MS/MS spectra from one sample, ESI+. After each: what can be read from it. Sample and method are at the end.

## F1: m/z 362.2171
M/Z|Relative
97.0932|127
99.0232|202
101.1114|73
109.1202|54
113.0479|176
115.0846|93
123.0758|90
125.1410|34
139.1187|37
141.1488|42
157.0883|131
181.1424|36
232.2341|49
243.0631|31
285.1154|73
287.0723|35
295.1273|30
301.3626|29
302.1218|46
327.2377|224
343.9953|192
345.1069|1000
Ion formula C17H32NO7+; adduct and structure open. A better scan would help confirm this. Some main peaks are unassigned, so the spectrum may be mixed. It comes off at 0.0 min.

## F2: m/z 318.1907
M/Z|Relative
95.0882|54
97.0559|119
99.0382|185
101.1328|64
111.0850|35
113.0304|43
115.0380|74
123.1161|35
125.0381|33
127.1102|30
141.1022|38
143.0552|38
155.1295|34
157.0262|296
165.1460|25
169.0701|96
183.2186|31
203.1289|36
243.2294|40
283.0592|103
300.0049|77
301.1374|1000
Ion formula C15H28NO6+; adduct and structure open. A better scan would help confirm this. Some main peaks are unassigned, so the spectrum may be mixed. It comes off at 0.1 min.

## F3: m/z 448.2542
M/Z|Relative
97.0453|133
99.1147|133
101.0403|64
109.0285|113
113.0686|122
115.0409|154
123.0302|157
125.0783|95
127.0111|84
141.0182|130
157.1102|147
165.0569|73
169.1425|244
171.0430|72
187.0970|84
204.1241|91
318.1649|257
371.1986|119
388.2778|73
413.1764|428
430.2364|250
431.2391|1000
Small ions: 141.0182 C6H5O4+, 109.0285 C6H5O2+. It comes off at 0.1 min.

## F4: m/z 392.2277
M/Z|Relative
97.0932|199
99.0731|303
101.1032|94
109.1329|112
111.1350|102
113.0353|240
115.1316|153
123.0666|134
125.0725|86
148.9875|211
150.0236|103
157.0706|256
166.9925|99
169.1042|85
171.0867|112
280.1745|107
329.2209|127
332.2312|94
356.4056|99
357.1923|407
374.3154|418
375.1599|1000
Small ions: 123.0666 C5H7N4+. It comes off at 0.1 min.

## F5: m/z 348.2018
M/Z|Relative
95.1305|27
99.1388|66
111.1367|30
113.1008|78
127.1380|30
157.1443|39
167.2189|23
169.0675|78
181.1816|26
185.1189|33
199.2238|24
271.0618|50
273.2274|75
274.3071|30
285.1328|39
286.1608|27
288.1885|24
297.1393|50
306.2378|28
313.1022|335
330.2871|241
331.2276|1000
Best ion formula, uncertain: C16H30NO7+. A better scan would help confirm this. Some main peaks are unassigned, so the spectrum may be mixed. It comes off at 0.2 min.

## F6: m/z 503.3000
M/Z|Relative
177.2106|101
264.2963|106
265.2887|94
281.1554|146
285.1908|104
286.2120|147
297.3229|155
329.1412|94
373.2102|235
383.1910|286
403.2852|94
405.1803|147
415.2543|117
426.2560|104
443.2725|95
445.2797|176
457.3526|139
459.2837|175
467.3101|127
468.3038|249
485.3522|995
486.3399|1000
Best ion formula, uncertain: C29H43O7+. A better scan would help confirm this. Some main peaks are unassigned, so the spectrum may be mixed. It comes off at 0.4 min.

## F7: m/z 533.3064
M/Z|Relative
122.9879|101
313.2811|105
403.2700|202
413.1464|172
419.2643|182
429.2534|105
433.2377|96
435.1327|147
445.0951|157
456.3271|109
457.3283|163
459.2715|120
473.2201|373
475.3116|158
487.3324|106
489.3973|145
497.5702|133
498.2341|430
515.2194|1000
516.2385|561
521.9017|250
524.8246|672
Best ion formula, uncertain: C28H46NaO8+. A better scan would help confirm this. Some main peaks are unassigned, so the spectrum may be mixed. It comes off at 0.5 min.

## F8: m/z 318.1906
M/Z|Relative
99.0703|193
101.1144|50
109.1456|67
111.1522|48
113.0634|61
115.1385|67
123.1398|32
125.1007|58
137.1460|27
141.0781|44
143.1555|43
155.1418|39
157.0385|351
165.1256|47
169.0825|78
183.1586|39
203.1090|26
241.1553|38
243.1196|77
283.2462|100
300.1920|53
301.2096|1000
Best ion formula, uncertain: C15H28NO6+. A better scan would help confirm this. Some main peaks are unassigned, so the spectrum may be mixed. It comes off at 0.7 min.

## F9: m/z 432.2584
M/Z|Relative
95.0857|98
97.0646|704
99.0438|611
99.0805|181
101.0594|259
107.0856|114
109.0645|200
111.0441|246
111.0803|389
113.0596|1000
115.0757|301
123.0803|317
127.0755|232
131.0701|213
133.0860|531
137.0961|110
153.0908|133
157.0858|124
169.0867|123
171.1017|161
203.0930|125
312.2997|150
Ranked ion formulas (unconfirmed): C21H38NO8+ 0.71. If right, neutral C21H34O8, [M+NH4]+. If C21H38NO8+: assigned ions: 171.1017 C9H15O3+, 169.0867 C9H13O3+, 157.0858 C8H13O3+, 153.0908 C9H13O2+, 137.0961 C9H13O+, 133.0860 C6H13O3+, 131.0701 C6H11O3+, 127.0755 C7H11O2+, 123.0803 C8H11O+, 115.0757 C6H11O2+, 113.0596 C6H9O2+, 111.0803 C7H11O+, 111.0441 C6H7O2+, 109.0645 C7H9O+, 107.0856 C8H11+, 101.0594 C5H9O2+, 99.0805 C6H11O+, 99.0438 C5H7O2+, 97.0646 C6H9O+, 95.0857 C7H11+. It comes off at 0.7 min.

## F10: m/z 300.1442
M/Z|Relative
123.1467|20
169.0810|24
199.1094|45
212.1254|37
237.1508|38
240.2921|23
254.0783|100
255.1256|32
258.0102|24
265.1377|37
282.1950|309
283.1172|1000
Best ion formula, uncertain: C14H22NO6+. It comes off at 0.8 min.
Peaks:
  m/z 254.0783 C12H14O6+•
  m/z 283.1172 C14H19O6+ (NH3 lost)

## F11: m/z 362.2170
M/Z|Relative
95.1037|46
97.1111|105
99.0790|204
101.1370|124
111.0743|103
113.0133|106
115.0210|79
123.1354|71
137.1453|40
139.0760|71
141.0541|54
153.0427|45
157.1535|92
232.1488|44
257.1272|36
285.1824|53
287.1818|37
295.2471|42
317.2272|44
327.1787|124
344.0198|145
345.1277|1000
Ion formula C17H32NO7+; adduct and structure open. A better scan would help confirm this. Some main peaks are unassigned, so the spectrum may be mixed. It comes off at 0.9 min.

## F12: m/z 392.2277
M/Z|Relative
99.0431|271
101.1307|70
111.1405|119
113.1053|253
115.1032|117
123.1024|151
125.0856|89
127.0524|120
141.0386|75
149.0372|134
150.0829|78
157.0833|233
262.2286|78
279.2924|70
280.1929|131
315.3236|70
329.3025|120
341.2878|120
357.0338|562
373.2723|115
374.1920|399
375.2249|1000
Best ion formula, uncertain: C18H34NO8+. It comes off at 0.9 min.

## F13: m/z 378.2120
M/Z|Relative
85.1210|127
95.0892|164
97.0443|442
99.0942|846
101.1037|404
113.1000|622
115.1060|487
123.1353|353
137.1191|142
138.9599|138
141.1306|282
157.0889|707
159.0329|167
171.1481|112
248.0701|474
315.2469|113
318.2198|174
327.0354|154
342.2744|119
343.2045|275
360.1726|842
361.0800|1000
Ion formula C17H32NO8+; adduct and structure open. A better scan would help confirm this. Some main peaks are unassigned, so the spectrum may be mixed. It comes off at 1.0 min.

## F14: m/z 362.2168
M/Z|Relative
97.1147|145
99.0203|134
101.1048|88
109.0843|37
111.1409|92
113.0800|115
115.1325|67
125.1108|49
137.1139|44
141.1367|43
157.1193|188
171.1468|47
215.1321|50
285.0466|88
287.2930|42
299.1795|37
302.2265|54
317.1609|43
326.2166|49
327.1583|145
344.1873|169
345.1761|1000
Ion formula C17H32NO7+; adduct and structure open. A better scan would help confirm this. It comes off at 1.3 min.

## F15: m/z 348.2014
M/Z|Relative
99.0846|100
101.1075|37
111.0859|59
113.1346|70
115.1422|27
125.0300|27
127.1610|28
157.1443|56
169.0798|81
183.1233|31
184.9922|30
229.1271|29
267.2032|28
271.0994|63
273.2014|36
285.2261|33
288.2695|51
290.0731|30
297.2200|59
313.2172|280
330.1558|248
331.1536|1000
Best ion formula, uncertain: C16H30NO7+. A better scan would help confirm this. Some main peaks are unassigned, so the spectrum may be mixed. It comes off at 1.4 min.

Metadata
Instrument: LTQ Velos ETD
Study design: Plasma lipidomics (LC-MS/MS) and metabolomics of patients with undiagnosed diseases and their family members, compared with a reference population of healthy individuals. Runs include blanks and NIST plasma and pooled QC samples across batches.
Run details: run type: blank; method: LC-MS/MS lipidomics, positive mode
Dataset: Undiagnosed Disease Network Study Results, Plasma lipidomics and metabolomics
